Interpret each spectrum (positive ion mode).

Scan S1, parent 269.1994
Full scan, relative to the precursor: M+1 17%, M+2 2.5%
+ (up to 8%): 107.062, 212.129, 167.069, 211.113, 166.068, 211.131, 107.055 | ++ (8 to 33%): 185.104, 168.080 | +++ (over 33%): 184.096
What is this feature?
Ion formula C18H25N2+; adduct and structure open. A better scan would help confirm this. Much of the strong signal is not assigned to this ion. Eluted at 37 s. Energy setting: 20.

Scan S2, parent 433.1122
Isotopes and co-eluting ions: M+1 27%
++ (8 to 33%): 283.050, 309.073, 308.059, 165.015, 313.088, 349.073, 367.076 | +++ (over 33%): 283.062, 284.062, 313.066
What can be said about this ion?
Ion formula C21H21O10+; adduct and structure open. Much of the strong signal is not assigned to this ion. Eluted at 20 s. Energy setting: 20.

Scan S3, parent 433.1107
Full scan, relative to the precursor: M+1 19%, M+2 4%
++ (8 to 33%): 284.064, 337.076, 323.091 [C19H15O5+ (C2H6O5 lost)], 295.063, 314.071 | +++ (over 33%): 283.057, 313.072 [C17H13O6+ (C4H8O4 lost)], 333.040, 165.017 [C8H5O4+], 309.066
Identity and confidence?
Ion formula C21H21O10+; adduct and structure open. Likely class: Flavonoids. Eluted at 21 s. Energy setting: 20.

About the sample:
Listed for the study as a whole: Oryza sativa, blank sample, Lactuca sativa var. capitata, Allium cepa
Instrument: Waters Xevo G2 Q-Tof
Sample: growth med: soil (promix and vermiculite); tissue: leaf, stem; cultivar: Samuki shirouri
Title: Food lipidomics for 155 agricultural plant products
Repository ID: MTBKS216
